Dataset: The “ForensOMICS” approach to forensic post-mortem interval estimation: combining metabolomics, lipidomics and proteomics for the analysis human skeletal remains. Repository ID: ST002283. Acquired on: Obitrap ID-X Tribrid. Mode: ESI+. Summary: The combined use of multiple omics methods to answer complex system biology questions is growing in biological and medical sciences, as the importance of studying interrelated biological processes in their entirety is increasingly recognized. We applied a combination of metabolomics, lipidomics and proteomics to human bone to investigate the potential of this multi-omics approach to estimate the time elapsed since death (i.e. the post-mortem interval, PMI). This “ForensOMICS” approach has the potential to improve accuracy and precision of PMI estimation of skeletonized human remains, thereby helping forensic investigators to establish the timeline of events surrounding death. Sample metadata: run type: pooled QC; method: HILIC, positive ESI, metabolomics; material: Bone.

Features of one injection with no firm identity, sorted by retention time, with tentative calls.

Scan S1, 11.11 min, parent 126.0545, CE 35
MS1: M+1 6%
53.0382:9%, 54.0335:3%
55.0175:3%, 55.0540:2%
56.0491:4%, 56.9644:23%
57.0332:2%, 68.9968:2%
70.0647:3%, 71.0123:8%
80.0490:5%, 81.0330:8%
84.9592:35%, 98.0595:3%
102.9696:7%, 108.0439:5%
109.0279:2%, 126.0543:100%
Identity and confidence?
C6H8NO2+; most likely C6H7NO2 as [M+H]+. No structure assigned.

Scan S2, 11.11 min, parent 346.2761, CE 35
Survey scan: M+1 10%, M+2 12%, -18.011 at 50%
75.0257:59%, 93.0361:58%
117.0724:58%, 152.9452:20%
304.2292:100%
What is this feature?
Precursor loses C3H6 to 304.2292. Candidate ion formulas, none certain: C19H40NO2S+, score 0.78. The first would be C19H39NO2S as [M+H]+. Under C19H40NO2S+: main product ions: 304.2292 C16H34NO2S+, 117.0724 C6H13S+, 93.0361 C3H9OS+, 75.0257 C3H7S+. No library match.

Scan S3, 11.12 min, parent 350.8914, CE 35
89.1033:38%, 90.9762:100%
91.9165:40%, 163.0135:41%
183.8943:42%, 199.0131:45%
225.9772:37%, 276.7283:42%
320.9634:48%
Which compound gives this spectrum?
Likely inorganic or metal-containing ion. (p = 0.65)
